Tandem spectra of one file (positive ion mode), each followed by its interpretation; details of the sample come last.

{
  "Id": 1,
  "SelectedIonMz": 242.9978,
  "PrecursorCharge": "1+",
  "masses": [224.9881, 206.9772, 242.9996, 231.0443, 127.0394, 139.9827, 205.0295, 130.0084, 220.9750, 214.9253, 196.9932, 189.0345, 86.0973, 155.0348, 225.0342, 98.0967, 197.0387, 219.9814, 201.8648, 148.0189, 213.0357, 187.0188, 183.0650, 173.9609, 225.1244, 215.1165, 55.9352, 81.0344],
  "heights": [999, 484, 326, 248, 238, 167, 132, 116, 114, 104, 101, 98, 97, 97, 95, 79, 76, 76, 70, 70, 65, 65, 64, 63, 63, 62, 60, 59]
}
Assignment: Neutral losses: H2O to 224.9881, 2 H2O to 206.9772, CH2O2 to 196.9932. Fragments with one fitting formula: 155.0348 C7H7O4+, 81.0344 C5H5O+. No formula scored well. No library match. It comes off at 0.7 min.

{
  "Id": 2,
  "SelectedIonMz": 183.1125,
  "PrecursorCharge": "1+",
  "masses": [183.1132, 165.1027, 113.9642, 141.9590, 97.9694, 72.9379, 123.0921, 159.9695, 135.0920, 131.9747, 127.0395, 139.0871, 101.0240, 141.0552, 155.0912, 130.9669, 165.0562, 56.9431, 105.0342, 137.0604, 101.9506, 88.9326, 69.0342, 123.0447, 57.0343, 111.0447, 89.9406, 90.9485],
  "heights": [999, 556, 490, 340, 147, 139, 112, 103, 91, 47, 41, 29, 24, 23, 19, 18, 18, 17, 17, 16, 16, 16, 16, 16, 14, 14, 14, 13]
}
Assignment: Tentative composition C9H15N2O2+. A better scan would help confirm this. It comes off at 0.7 min.

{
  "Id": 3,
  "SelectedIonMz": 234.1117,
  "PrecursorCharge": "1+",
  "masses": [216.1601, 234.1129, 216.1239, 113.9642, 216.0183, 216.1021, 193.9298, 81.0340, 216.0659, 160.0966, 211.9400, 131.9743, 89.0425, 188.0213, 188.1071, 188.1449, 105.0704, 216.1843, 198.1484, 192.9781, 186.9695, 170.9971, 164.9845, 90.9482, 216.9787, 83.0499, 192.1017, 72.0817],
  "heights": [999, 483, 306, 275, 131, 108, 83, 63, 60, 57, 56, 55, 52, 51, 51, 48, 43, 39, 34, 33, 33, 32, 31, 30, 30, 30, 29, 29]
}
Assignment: Neutral losses: H2O to 216.1021. Fragments with one fitting formula: 81.0340 C5H5O+. No formula scored well. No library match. It comes off at 0.7 min.

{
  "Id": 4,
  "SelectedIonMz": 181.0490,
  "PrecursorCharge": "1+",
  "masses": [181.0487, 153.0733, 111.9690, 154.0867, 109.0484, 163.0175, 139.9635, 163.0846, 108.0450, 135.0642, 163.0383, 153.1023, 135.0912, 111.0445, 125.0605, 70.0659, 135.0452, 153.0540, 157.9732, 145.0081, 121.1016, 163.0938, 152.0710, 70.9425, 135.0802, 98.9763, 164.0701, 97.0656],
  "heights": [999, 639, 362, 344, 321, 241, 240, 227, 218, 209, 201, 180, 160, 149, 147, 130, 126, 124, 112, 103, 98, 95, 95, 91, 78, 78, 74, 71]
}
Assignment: Neutral losses: H2O to 163.0383, CO to 153.0540, CH2O2 to 135.0452. Fragments with one fitting formula: 125.0605 C7H9O2+, 111.0445 C6H7O2+, 108.0450 C6H6NO+, 97.0656 C6H9O+. No formula scored well. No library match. It comes off at 0.8 min.

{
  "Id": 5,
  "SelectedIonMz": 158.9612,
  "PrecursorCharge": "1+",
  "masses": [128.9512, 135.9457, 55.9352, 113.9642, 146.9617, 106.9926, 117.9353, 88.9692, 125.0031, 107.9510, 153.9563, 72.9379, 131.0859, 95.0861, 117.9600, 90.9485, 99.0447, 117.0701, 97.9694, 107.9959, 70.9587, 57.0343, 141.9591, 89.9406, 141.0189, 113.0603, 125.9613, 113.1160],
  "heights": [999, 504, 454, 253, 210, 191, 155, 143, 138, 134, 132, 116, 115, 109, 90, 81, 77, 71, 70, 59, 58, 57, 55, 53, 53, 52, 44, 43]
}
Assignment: Likely inorganic or metal-containing ion. It comes off at 0.8 min.

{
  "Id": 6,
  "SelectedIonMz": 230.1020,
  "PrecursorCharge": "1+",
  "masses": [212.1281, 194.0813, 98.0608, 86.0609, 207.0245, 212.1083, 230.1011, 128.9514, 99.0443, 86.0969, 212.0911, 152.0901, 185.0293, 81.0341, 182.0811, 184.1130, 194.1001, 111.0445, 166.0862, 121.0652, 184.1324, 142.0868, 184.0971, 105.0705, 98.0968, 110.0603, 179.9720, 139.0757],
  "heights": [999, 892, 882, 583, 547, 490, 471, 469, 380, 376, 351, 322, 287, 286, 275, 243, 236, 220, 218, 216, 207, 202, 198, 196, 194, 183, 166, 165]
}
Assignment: Tentative composition C10H16NO5+. This spectrum alone may not be enough to confirm it. It comes off at 0.8 min.
Peaks: m/z 230.1011 C10H16NO5+ precursor; m/z 194.0813 C10H12NO3+ (2 H2O lost); m/z 184.0971 C9H14NO3+ (CH2O2 lost); m/z 182.0811 C9H12NO3+ (CH4O2 lost); m/z 166.0862 C9H12NO2+ (CH2O2 + H2O lost); m/z 142.0868 C7H12NO2+ (C3H4O3 lost); m/z 139.0757 C8H11O2+ (C2H5NO3 lost); m/z 121.0652 C8H9O+ (C2H7NO4 lost); m/z 111.0445 C6H7O2+ (C4H9NO3 lost); m/z 110.0603 C6H8NO+ (C4H8O4 lost); m/z 105.0705 C8H9+ (C2H7NO5 lost); m/z 99.0443 C5H7O2+ (C5H9NO3 lost); m/z 98.0968 C6H12N+ (C4H4O5 lost); m/z 98.0608 C5H8NO+ (C5H8O4 lost); m/z 86.0969 C5H12N+ (C5H4O5 lost); m/z 86.0609 C4H8NO+ (C6H8O4 lost); m/z 81.0341 C5H5O+ (C5H11NO4 lost)

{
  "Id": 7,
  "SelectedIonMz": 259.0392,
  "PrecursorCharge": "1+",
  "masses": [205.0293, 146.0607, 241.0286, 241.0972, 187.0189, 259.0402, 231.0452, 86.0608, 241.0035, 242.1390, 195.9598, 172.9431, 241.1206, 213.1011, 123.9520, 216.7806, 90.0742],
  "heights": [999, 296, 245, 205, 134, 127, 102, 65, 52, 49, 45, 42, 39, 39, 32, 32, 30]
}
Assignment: Likely metal adduct ion. It comes off at 0.8 min.

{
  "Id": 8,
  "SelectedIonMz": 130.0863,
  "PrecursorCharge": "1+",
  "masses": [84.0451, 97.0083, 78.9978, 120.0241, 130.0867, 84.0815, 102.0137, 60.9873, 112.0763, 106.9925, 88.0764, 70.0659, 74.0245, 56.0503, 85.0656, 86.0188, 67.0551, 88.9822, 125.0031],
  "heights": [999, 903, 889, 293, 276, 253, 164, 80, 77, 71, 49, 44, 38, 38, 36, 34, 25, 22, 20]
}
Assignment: Composition C6H12NO2+; not identified further. Some main peaks are unassigned, so the spectrum may be mixed. It comes off at 0.8 min.

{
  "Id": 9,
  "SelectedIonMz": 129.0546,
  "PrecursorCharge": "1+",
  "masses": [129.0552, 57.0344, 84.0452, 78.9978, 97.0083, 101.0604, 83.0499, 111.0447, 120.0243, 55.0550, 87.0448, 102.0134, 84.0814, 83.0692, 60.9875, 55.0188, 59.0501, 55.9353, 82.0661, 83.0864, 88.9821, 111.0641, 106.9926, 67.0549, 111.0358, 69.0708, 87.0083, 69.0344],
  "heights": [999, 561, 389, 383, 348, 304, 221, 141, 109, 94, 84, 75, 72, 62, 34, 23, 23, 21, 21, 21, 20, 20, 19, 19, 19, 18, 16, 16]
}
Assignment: Neutral losses: H2O to 111.0447, CO to 101.0604, CH2O2 to 83.0499, C2H2O3 to 55.0550. Fragments with one fitting formula: 111.0447 C6H7O2+, 101.0604 C5H9O2+, 87.0448 C4H7O2+, 84.0452 C4H6NO+, 83.0499 C5H7O+. Often a marker: 84.0452 (glutamate or glutamine fragment); isomers are possible. No formula scored well. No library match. It comes off at 0.8 min.

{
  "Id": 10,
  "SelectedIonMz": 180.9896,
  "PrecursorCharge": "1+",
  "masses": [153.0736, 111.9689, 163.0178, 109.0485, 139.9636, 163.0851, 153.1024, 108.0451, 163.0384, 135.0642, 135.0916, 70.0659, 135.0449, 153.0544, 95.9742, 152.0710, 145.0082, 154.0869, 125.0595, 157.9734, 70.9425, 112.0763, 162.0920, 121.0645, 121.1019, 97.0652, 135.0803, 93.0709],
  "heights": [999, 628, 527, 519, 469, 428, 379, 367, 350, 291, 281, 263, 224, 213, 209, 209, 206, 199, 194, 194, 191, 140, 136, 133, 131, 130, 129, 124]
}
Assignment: No formula scored well. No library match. It comes off at 0.8 min.

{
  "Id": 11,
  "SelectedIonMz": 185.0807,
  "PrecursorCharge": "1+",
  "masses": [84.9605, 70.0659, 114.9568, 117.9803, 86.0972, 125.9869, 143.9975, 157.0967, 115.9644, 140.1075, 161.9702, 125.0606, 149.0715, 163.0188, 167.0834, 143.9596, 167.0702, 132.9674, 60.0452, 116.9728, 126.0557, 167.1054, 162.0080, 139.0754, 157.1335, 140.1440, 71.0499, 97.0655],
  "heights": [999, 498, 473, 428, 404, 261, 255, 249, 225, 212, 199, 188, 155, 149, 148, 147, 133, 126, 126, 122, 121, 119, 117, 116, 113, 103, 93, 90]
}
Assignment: Neutral losses: H2O to 167.0702, CH2O2 to 139.0754, C2H4O2 to 125.0606. Fragments with one fitting formula: 126.0557 C6H8NO2+, 125.0606 C7H9O2+, 97.0655 C6H9O+, 71.0499 C4H7O+, 60.0452 C2H6NO+. No formula scored well. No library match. It comes off at 0.9 min.

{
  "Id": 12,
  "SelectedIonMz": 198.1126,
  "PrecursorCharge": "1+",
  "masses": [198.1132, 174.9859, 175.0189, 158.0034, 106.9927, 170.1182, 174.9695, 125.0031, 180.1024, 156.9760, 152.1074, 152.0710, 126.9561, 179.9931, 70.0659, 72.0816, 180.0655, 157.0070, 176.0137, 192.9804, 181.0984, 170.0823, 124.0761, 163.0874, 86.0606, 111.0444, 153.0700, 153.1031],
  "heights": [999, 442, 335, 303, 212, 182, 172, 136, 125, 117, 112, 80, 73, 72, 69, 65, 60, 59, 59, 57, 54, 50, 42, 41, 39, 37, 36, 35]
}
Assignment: Tentative composition C10H16NO3+. It comes off at 0.9 min.

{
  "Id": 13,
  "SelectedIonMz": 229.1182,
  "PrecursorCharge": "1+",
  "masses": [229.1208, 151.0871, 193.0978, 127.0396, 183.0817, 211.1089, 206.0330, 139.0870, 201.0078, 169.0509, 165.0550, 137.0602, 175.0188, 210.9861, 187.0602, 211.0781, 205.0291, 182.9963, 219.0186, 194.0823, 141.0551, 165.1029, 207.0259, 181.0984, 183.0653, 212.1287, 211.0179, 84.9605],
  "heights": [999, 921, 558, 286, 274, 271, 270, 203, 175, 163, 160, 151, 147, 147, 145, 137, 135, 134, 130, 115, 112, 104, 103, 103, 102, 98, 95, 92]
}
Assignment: Tentative composition C10H17N2O4+. It comes off at 0.9 min.
Peaks: m/z 229.1208 C10H17N2O4+ precursor; m/z 211.1089 C10H15N2O3+ (H2O lost); m/z 194.0823 C10H12NO3+ (H2O + NH3 lost); m/z 193.0978 C10H13N2O2+ (2 H2O lost); m/z 183.0653 C9H11O4+ (CH6N2 lost); m/z 181.0984 C9H13N2O2+ (CH4O2 lost); m/z 169.0509 C8H9O4+ (C2H8N2 lost); m/z 165.1029 C9H13N2O+ (CH2O2 + H2O lost); m/z 165.0550 C9H9O3+ (CH8N2O lost); m/z 151.0871 C8H11N2O+ (C2H6O3 lost); m/z 141.0551 C7H9O3+ (C3H8N2O lost); m/z 139.0870 C7H11N2O+ (C3H6O3 lost); m/z 137.0602 C8H9O2+ (C2H8N2O2 lost); m/z 127.0396 C6H7O3+ (C4H10N2O lost)

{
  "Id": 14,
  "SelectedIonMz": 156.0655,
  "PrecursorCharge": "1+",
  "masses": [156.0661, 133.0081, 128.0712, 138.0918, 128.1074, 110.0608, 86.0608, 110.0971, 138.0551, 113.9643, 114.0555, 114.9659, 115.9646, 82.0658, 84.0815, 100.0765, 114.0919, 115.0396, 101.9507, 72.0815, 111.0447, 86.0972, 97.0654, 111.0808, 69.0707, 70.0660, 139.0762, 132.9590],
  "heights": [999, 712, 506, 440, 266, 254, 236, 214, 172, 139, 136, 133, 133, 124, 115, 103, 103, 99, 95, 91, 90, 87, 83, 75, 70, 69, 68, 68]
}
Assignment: C7H10NO3+; most likely C7H9NO3 as [M+H]+. No structure assigned. It comes off at 0.9 min.

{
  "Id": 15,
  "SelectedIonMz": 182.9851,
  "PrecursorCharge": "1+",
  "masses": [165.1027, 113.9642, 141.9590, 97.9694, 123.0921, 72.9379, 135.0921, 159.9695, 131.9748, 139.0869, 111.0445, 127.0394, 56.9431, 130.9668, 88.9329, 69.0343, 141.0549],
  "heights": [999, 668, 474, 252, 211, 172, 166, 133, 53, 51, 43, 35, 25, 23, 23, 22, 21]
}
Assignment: Likely inorganic or metal-containing ion. A better scan would help confirm this. It comes off at 0.9 min.

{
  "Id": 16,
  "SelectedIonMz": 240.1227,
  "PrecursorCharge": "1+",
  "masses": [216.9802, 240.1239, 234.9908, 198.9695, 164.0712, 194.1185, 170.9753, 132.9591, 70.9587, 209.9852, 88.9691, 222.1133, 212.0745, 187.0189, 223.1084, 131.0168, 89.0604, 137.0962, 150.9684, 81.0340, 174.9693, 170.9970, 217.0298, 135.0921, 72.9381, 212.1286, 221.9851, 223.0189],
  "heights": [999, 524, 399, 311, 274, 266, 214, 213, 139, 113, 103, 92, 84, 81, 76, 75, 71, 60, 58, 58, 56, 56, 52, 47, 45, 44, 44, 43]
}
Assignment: Neutral losses: CH2O2 to 194.1185. Fragments with one fitting formula: 137.0962 C9H13O+, 89.0604 C4H9O2+, 81.0340 C5H5O+. No formula scored well. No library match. It comes off at 0.9 min.

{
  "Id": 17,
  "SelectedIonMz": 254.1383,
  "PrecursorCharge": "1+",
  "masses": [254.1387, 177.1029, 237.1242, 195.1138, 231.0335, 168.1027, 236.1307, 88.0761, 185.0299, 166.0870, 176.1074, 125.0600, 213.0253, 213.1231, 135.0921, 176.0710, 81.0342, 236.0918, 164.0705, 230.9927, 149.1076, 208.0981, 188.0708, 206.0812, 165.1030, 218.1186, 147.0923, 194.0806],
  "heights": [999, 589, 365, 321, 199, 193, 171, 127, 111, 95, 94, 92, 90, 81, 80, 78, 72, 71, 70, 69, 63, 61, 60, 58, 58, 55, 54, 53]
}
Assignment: Tentative composition C13H20NO4+. This spectrum alone may not be enough to confirm it. It comes off at 0.9 min.

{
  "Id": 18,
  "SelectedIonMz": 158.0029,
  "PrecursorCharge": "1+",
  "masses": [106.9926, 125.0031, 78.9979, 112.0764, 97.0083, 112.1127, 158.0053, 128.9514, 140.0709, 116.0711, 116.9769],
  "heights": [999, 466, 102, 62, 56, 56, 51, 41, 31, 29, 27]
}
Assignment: No formula scored well. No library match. It comes off at 1.0 min.

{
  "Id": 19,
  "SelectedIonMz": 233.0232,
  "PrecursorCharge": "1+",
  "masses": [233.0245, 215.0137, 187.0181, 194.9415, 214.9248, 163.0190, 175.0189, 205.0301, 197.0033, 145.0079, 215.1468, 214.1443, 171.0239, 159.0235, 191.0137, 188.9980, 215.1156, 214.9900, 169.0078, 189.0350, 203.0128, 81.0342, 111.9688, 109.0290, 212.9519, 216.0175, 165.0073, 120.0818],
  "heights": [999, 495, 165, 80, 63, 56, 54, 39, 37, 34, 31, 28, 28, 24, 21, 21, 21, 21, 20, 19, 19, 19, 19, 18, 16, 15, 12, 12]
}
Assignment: Neutral losses: H2O to 215.0137, CH2O2 to 187.0181. No formula scored well. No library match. It comes off at 1.0 min.

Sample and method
Source given for the study: cereal vinegar sediment (food)
Acquired on: Q Exactive HF-X
Material: cereal vinegar sediment
Method: positive mode, HSS T3, Q Exactive HF-X
Extract: 80% methanol
Title: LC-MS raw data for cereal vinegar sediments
